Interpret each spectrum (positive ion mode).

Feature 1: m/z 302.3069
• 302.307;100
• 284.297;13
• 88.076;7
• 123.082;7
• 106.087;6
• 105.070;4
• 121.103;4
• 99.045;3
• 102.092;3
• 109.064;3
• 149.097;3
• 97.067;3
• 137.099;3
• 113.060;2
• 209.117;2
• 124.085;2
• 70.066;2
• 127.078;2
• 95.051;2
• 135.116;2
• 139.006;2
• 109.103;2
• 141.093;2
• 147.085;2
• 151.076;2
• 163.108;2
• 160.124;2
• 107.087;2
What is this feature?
The ion is C18H40NO2+. Retention 6.4 min.

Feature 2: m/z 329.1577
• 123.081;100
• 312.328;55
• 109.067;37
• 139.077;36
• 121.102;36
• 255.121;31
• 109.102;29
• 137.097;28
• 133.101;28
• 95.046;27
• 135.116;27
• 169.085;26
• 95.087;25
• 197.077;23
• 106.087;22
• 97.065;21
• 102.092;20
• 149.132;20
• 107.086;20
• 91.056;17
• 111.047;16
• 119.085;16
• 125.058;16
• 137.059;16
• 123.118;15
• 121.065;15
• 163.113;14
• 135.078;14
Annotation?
Small ions: 163.113 C11H15O+, 139.077 C8H11O2+, 137.097 C9H13O+, 123.118 C9H15+, 121.102 C9H13+, 109.102 C8H13+, 107.086 C8H11+, 106.087 C4H12NO2+, 102.092 C5H12NO+, 91.056 C7H7+. Retention 7.1 min.

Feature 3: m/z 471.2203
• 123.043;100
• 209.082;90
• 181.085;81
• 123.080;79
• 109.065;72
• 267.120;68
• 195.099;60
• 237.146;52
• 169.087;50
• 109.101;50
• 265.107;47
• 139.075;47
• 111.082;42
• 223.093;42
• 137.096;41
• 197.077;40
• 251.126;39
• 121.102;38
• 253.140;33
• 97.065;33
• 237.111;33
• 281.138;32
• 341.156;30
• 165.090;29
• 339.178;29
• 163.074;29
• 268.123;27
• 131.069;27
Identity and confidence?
Neutral losses: C5H8O4 to 339.178. Small ions: 121.102 C9H13+, 109.101 C8H13+. Retention 7.8 min.

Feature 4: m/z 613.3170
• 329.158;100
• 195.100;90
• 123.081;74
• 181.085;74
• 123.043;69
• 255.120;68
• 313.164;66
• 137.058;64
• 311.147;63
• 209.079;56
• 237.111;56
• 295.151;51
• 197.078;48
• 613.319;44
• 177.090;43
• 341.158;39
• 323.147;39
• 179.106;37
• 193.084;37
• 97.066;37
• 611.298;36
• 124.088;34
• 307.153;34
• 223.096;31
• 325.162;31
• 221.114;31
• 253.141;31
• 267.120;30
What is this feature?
Small ions: 97.066 C6H9O+. Retention 10.6 min.

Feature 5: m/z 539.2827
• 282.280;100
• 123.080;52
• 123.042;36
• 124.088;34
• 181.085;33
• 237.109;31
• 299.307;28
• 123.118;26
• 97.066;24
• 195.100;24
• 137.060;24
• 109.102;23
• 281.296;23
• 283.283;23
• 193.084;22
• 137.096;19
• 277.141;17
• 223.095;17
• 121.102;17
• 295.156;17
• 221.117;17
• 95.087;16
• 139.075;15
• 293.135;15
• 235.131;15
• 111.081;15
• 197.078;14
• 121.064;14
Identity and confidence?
Small ions: 124.088 C6H10N3+, 123.118 C9H15+, 121.102 C9H13+, 111.081 C7H11O+, 109.102 C8H13+, 97.066 C6H9O+, 95.087 C7H11+. Retention 10.7 min.

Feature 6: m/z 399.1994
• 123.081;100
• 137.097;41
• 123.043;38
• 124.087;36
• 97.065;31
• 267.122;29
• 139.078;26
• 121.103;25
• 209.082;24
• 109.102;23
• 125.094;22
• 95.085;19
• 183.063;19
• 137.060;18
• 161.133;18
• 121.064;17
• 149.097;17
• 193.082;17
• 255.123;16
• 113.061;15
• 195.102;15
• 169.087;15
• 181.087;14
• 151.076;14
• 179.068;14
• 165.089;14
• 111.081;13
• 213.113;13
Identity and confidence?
Small ions: 161.133 C12H17+, 149.097 C10H13O+, 113.061 C6H9O2+, 109.102 C8H13+, 97.065 C6H9O+. Retention 11.1 min.

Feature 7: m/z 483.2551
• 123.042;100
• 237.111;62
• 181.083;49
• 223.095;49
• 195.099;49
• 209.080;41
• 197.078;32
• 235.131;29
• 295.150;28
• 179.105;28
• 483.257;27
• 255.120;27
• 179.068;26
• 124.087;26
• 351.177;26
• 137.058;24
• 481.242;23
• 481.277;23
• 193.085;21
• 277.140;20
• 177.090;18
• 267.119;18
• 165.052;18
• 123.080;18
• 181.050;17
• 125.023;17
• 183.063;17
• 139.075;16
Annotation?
Small ions: 124.087 C6H10N3+. Retention 12.2 min.

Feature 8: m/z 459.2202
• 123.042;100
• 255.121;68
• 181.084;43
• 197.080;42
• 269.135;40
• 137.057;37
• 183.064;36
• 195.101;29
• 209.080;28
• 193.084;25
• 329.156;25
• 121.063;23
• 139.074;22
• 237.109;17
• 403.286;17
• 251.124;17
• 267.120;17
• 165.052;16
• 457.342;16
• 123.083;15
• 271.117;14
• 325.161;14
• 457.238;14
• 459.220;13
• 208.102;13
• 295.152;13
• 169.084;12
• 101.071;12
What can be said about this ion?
Small ions: 101.071 C4H9N2O+. Retention 12.3 min.

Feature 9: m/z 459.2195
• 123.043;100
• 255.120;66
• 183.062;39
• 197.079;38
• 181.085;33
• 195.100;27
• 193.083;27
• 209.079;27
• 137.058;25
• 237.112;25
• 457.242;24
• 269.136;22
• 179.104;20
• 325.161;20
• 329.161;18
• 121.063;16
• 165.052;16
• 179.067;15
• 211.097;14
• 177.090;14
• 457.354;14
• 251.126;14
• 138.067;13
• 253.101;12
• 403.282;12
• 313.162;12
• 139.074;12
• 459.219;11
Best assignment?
Neutral losses: C6H10O4 to 313.162. Small ions: 138.067 C6H8N3O+. Retention 12.8 min.

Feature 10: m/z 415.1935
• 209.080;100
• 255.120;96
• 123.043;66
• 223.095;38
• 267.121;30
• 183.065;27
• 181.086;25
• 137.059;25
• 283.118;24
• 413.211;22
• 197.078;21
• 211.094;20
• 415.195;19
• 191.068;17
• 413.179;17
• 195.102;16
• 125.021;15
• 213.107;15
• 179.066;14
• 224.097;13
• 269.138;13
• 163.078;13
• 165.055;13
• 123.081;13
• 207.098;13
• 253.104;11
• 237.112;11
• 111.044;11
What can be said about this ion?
Unassigned. Retention 13.0 min.

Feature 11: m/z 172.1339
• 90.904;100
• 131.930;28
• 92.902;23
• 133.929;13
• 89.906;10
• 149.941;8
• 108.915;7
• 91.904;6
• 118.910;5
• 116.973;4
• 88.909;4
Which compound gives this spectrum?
Best ion formula, uncertain: C9H18NO2+. Some main peaks are unassigned, so the spectrum may be mixed. Retention 13.2 min.

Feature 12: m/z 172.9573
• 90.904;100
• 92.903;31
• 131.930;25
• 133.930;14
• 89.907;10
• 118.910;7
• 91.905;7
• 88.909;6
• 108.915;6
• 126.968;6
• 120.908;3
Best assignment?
Likely inorganic or metal-containing ion. Retention 13.2 min.

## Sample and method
Listed for the study as a whole: Homo sapiens, Vigna unguiculata
MS platform: maXis
Extract: methanol
Title: legume consumption untargeted MS data
